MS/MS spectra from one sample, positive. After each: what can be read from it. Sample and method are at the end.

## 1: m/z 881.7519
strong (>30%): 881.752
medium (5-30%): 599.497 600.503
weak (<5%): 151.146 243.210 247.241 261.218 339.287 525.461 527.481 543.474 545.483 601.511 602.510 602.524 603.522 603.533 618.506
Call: Best ion formula, uncertain: C57H101O6+. This scan alone may not settle the call. Retention time: 656 s. Collision energy 10.

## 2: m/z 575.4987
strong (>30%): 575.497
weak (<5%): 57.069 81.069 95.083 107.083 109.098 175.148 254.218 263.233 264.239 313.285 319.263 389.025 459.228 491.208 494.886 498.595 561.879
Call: Best ion formula, uncertain: C37H67O4+. The call may need more than this one scan. Retention time: 657 s. Collision energy 10.

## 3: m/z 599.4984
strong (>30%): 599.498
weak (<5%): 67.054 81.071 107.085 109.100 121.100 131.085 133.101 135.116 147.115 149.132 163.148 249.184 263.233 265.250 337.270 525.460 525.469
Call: Best ion formula, uncertain: C39H67O4+. Retention time: 659 s. Collision energy 10.

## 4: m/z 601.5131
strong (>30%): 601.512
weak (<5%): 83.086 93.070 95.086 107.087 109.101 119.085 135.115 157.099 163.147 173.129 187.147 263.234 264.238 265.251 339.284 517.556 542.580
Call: No formula scored well. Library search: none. Retention time: 659 s. Collision energy 10.

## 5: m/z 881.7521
strong (>30%): 881.752 [C57H101O6+ (precursor)]
medium (5-30%): 599.499 [C39H67O4+] 872.764
weak (<5%): 121.102 [C9H13+] 161.131 [C12H17+] 339.287 [C21H39O3+] 525.463 [C36H61O2+] 527.474 543.476 [C36H63O3+] 559.467 [C36H63O4+] 600.501 601.516 [C39H69O4+] 602.517 603.522 604.534 863.749 [C57H99O5+ (H2O lost)] 873.770 874.784
Call: Best ion formula, uncertain: C57H101O6+. Retention time: 659 s. Collision energy 10.

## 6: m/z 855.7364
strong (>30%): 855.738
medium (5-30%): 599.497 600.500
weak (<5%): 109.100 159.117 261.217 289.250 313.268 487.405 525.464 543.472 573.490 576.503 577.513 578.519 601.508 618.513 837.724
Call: Best ion formula, uncertain: C55H99O6+. This scan alone may not settle the call. Retention time: 659 s. Collision energy 10.

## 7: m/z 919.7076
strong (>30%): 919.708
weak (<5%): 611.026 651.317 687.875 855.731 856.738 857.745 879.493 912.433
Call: Best ion formula, uncertain: C57H100KO6+. This ion alone may not settle the call. Retention time: 659 s. Collision energy 10.

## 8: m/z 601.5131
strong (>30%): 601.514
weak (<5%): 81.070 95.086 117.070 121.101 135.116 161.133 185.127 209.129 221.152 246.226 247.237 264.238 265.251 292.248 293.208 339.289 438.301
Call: Best ion formula, uncertain: C39H69O4+. Retention time: 660 s. Collision energy 10.

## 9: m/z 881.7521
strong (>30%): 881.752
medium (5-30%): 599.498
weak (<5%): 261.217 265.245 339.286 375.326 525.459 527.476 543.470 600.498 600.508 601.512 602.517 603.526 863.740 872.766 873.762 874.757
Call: Best ion formula, uncertain: C57H101O6+. This scan alone may not settle the call. Retention time: 660 s. Collision energy 10.

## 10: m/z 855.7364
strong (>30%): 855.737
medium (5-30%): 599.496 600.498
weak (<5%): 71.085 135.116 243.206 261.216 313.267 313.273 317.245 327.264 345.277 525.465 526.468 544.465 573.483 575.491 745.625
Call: Best ion formula, uncertain: C55H99O6+. Retention time: 660 s. Collision energy 10.

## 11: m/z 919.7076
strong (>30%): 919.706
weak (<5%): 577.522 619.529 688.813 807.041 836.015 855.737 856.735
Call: Composition C57H100KO6+; not identified further. This ion alone may not settle the call. Retention time: 660 s. Collision energy 10.

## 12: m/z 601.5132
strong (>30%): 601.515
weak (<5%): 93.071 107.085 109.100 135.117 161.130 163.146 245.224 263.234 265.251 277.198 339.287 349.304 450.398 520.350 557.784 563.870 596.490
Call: Ion C39H69O4+, likely [M+H-H2O]+ of C39H70O5; structure open. Retention time: 661 s. Collision energy 10.

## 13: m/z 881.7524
strong (>30%): 881.751 [C57H101O6+ (precursor)]
medium (5-30%): 599.498 [C39H67O4+]
weak (<5%): 147.118 163.146 321.277 [C21H37O2+] 337.270 [C21H37O3+] 339.288 [C21H39O3+] 473.364 487.375 [C31H51O4+] 525.460 526.463 543.474 [C36H63O3+] 544.473 600.499 600.511 [C39H68O4+•] 601.505 603.519 863.754
Call: Best ion formula, uncertain: C57H101O6+. Retention time: 661 s. Collision energy 10.

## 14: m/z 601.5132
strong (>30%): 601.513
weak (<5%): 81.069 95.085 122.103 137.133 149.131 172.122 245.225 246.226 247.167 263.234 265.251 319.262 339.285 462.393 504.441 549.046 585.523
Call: Best ion formula, uncertain: C39H69O4+. This scan alone may not settle the call. Retention time: 662 s. Collision energy 10.

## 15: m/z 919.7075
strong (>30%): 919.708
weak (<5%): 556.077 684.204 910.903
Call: Composition C57H100KO6+; not identified further. This ion alone may not settle the call. Retention time: 662 s. Collision energy 10.

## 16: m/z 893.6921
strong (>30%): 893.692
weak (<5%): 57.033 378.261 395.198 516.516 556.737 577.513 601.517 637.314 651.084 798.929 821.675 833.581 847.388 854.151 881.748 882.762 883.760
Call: Best ion formula, uncertain: C55H98KO6+. This ion alone may not settle the call. Retention time: 662 s. Collision energy 10.

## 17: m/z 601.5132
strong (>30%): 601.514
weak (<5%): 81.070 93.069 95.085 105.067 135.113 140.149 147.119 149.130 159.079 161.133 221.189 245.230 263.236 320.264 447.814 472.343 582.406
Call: Best ion formula, uncertain: C39H69O4+. Retention time: 663 s. Collision energy 10.

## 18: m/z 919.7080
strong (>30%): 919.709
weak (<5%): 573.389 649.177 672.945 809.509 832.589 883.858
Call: Composition C57H100KO6+; not identified further. This ion alone may not settle the call. Retention time: 663 s. Collision energy 10.

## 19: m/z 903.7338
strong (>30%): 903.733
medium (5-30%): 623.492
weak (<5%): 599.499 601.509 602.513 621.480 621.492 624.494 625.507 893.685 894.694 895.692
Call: Best ion formula, uncertain: C57H100NaO6+. This scan alone may not settle the call. Retention time: 664 s. Collision energy 10.

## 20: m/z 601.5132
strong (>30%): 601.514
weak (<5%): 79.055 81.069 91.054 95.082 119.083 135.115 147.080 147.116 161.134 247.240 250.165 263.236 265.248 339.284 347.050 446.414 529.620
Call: Best ion formula, uncertain: C39H69O4+. Retention time: 664 s. Collision energy 10.

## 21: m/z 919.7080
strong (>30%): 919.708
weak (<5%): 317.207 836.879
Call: Composition C57H100KO6+; not identified further. This ion alone may not settle the call. Retention time: 664 s. Collision energy 10.

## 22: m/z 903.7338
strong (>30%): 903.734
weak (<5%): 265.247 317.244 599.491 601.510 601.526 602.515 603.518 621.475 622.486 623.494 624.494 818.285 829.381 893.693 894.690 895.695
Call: Best ion formula, uncertain: C57H100NaO6+. This scan alone may not settle the call. Retention time: 665 s. Collision energy 10.

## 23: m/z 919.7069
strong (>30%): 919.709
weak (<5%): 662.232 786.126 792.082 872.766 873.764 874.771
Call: Best ion formula, uncertain: C57H100KO6+. This ion alone may not settle the call. Retention time: 665 s. Collision energy 10.

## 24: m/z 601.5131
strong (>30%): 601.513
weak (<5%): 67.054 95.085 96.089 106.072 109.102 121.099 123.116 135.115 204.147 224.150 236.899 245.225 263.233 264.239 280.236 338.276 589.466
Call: Best ion formula, uncertain: C39H69O4+. This scan alone may not settle the call. Retention time: 665 s. Collision energy 10.

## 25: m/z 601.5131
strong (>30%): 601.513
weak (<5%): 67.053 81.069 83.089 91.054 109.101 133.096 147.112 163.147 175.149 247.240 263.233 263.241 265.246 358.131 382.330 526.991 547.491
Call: Best ion formula, uncertain: C39H69O4+. This scan alone may not settle the call. Retention time: 666 s. Collision energy 10.

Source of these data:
Instrument: Waters SYNAPT G2-S
